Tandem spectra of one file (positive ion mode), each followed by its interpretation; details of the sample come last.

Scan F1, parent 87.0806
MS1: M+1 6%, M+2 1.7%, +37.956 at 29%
(51.9122 175)
(53.9399 216)
(60.9919 178)
(69.0703 999) (C5H9+)
(87.0809 216) (C5H11O+ precursor)
Assignment: C5H11O+; most likely C5H10O as [M+H]+. No structure assigned. Observed at 7.5 min. CE 35.
Structure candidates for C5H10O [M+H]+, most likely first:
- Cyclopentanol, OC1CCCC1 (0.33)
- 2-methyl-3-buten-2-ol, C=CC(C)(C)O (0.05)
- 3-Methyl-3-buten-2-ol, (R)-, C=C(C)C(C)O (0.03)
- none of these (0.59)

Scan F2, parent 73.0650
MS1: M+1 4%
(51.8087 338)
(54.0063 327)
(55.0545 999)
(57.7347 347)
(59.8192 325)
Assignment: Composition C4H9O+; not identified further. Much of the strong signal is not assigned to this ion. Observed at 7.5 min. CE 35.

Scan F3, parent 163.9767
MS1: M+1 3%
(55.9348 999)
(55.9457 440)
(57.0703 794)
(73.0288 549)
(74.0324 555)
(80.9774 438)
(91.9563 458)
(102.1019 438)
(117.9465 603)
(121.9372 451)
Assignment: Probably not a sample metabolite as such: iron adduct ion, FeC3H8O4+. Observed at 7.5 min. CE 35.

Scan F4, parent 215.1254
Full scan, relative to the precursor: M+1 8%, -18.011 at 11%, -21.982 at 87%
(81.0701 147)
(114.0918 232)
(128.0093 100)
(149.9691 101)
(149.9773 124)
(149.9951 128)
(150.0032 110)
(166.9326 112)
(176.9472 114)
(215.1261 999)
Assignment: Composition C9H20NaO4+; not identified further. This ion alone may not settle the call. Observed at 7.5 min. CE 35.

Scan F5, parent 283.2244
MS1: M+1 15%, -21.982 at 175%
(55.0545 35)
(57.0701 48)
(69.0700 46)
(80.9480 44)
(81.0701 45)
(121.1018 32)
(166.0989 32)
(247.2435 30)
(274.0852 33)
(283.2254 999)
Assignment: Composition C15H32NaO3+; not identified further. This ion alone may not settle the call. Observed at 7.4 min. CE 35.

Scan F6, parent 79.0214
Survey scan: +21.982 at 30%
(53.6407 39)
(55.6102 46)
(61.0109 177) (C2H5S+)
(62.0187 65)
(62.1545 34)
(63.9981 999)
(66.8246 44)
(70.0806 35)
(79.0216 630) (C2H7OS+ precursor)
Assignment: Dimethyl sulfoxide, C[S+](C)[O-]; C2H6OS, [M+H]+. No standard was run. Observed at 7.5 min. CE 35.
Structure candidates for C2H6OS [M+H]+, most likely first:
- Dimethyl sulfoxide, C[S+](C)[O-] (0.90)
- none of these (0.10)

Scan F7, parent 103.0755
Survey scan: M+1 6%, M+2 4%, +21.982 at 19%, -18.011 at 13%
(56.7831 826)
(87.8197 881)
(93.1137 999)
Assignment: Composition C5H11O2+; not identified further. This scan alone may not settle the call. Much of the strong signal is not assigned to this ion. Observed at 7.5 min. CE 35.

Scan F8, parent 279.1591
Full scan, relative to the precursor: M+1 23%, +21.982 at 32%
(57.0702 103) (C4H9+)
(59.0495 28)
(80.9481 14)
(86.0967 15)
(103.0757 16)
(120.0815 55)
(121.0288 34)
(149.0239 999) (C8H5O3+)
(201.0467 25)
(219.0578 57)
Assignment: [M+H]+ of C16H22O4; probably Dibutyl phthalate, CCCCOC(=O)c1ccccc1C(=O)OCCCC or a near isomer. Likely class: Benzene and substituted derivatives. Observed at 7.4 min. CE 35.
Structure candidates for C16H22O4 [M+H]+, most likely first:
- Dibutyl phthalate, CCCCOC(=O)c1ccccc1C(=O)OCCCC (0.82)
- Diisobutyl phthalate, CC(C)COC(=O)c1ccccc1C(=O)OCC(C)C (0.06)
- none of these (0.12)

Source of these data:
Organism or sample type: Vibrio cholerae
MS platform: Thermo Fusion Orbitrap
Sample: material: bacterial cells; strain: N16961 background; method: rp pos; factor: mutanat; sample source: Bacterial origin
Project: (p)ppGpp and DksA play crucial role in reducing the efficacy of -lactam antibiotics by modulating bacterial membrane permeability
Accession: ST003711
